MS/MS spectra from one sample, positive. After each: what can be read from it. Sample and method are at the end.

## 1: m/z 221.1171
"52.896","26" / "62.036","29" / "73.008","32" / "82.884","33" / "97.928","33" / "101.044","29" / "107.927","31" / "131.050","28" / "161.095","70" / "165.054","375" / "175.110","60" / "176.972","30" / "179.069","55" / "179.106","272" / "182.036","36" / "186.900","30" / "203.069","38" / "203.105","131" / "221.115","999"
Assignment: Ion C13H17O3+, likely [M+H]+ of C13H16O3; structure open. RT 2.0 min.
Peak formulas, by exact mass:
- 161.095: C11H13O+ (loss of C2H4O2)
- 165.054: C9H9O3+ (loss of C4H8)
- 175.110: C12H15O+ (loss of CH2O2)
- 179.069: C10H11O3+ (loss of C3H6)
- 179.106: C11H15O2+ (loss of C2H2O)
- 203.105: C13H15O2+ (loss of H2O)
- 221.115: precursor

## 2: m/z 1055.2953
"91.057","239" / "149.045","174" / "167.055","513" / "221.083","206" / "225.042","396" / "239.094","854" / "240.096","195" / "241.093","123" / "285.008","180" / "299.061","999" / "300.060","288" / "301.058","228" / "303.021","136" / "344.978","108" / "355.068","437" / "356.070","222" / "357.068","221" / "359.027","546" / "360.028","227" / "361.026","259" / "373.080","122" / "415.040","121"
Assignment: Reads as siloxane background ion. RT 13.0 min.

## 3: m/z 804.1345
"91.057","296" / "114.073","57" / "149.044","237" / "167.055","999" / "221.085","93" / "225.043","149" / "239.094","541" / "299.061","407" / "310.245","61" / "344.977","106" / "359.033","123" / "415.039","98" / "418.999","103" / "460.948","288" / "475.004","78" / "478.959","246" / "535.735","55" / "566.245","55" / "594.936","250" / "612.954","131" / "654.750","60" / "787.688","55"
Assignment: Reads as siloxane background ion. RT 11.3 min.

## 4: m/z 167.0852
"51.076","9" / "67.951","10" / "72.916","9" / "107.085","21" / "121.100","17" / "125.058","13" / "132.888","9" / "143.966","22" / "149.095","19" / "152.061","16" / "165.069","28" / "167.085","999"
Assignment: Ion formula C13H11+; adduct and structure open. RT 5.5 min.

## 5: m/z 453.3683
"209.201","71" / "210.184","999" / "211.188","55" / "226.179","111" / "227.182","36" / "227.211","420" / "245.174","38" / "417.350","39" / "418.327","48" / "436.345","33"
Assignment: Ion formula probably C26H49N2O4+. RT 8.4 min.
Peak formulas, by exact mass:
- 209.201: C13H25N2+
- 210.184: C13H24NO+
- 226.179: C13H24NO2+
- 227.211: C13H27N2O+

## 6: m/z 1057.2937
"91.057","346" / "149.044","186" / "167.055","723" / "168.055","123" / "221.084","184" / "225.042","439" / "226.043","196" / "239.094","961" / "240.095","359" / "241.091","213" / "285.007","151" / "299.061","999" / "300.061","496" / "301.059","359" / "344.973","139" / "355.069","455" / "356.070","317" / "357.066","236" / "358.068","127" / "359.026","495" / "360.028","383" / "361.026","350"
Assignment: Reads as siloxane background ion. RT 11.0 min.

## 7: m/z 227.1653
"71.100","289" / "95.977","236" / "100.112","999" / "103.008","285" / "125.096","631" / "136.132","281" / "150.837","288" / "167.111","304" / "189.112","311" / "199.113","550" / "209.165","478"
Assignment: By mass alone: 125.096 C8H13O+. No confident formula. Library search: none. RT 4.4 min.

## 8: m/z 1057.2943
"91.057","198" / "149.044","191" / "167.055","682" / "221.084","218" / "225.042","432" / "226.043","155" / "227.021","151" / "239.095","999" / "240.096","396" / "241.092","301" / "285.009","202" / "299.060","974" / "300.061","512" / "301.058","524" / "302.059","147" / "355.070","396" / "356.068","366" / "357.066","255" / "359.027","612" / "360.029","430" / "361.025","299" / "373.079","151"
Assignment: Reads as siloxane background ion. RT 12.3 min.

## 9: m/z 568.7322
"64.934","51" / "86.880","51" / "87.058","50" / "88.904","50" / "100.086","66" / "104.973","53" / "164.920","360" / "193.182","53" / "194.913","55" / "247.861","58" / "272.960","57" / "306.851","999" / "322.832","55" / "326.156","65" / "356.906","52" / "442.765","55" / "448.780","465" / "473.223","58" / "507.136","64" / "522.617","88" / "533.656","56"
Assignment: Reads as inorganic or metal-containing ion. RT 0.7 min.

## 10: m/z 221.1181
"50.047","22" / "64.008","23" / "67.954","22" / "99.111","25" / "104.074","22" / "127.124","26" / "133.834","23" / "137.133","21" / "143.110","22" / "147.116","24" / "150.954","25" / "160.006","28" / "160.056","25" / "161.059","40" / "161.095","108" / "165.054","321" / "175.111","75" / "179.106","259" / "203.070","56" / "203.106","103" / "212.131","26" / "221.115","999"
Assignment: Ion C13H17O3+, likely [M+H]+ of C13H16O3; structure open. RT 1.1 min.
Peak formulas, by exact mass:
- 137.133: C10H17+ (loss of C3O3)
- 147.116: C11H15+ (loss of C2H2O3)
- 161.059: C10H9O2+ (loss of C3H8O)
- 161.095: C11H13O+ (loss of C2H4O2)
- 165.054: C9H9O3+ (loss of C4H8)
- 175.111: C12H15O+ (loss of CH2O2)
- 179.106: C11H15O2+ (loss of C2H2O)
- 203.106: C13H15O2+ (loss of H2O)
- 221.115: precursor

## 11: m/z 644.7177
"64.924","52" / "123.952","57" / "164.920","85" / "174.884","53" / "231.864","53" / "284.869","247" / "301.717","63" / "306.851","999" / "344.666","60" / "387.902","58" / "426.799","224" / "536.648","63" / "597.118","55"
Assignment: Reads as inorganic or metal-containing ion. RT 0.7 min.

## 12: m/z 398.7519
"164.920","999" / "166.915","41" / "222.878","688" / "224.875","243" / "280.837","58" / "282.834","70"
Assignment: Reads as inorganic or metal-containing ion. RT 0.6 min.

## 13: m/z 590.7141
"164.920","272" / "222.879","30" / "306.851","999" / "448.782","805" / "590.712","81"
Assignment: Reads as inorganic or metal-containing ion. RT 0.7 min.

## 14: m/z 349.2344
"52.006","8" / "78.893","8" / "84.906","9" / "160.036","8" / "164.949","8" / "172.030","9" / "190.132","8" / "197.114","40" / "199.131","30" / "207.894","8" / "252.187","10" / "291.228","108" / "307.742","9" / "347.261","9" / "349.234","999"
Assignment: Ion formula probably C19H34NaO4+. RT 9.6 min.
Peak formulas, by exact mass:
- 197.114: C9H18NaO3+
- 199.131: C9H20NaO3+
- 291.228: C17H32NaO2+ (loss of C2H2O2)
- 349.234: precursor

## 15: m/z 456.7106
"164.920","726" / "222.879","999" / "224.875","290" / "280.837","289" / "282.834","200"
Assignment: Reads as inorganic or metal-containing ion. RT 0.6 min.

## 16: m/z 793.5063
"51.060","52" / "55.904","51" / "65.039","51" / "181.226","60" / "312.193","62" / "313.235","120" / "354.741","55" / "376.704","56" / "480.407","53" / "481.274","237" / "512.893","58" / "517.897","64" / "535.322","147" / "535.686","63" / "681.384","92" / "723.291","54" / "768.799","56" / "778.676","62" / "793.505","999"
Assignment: Ion formula probably C42H74NaO12+. A better scan would help confirm this. RT 11.7 min.

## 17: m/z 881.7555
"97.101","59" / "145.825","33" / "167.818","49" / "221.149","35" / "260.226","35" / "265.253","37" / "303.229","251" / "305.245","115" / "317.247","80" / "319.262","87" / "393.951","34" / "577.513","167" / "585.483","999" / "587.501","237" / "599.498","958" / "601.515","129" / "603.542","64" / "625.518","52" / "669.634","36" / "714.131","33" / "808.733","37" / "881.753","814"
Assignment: Ion formula probably C55H102NaO6+. RT 11.5 min.
Peak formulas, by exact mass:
- 97.101: C7H13+
- 303.229: C18H32NaO2+
- 305.245: C20H33O2+
- 317.247: C21H33O2+
- 319.262: C21H35O2+
- 577.513: C35H70NaO4+
- 585.483: C36H66NaO4+
- 599.498: C37H68NaO4+
- 881.753: precursor

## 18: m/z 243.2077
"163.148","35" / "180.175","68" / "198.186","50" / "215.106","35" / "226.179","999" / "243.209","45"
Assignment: Ion C13H27N2O2+, likely [M+H]+ of C13H26N2O2; structure open. Class: Fatty Acyls. RT 5.5 min.
Peak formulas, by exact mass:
- 180.175: C12H22N+ (loss of CH5NO2)
- 226.179: C13H24NO2+ (loss of NH3)
Ranked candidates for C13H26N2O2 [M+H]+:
- tridecanediamide, NC(=O)CCCCCCCCCCCC(N)=O: 39%
- something else: 61%

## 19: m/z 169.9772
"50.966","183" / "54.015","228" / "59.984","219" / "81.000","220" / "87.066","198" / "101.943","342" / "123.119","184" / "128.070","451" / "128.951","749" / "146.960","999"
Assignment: Reads as inorganic or metal-containing ion. A better scan would help confirm this. RT 4.7 min.

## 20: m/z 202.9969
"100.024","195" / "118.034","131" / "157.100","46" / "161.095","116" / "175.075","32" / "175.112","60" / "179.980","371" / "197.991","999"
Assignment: Reads as magnesium adduct ion (MgC4H7N2O4S+). RT 0.8 min.

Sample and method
Source given for the study: environmental samples
Acquired on: Q Exactive
Material: deep seawater dissolved organic matter
Setting: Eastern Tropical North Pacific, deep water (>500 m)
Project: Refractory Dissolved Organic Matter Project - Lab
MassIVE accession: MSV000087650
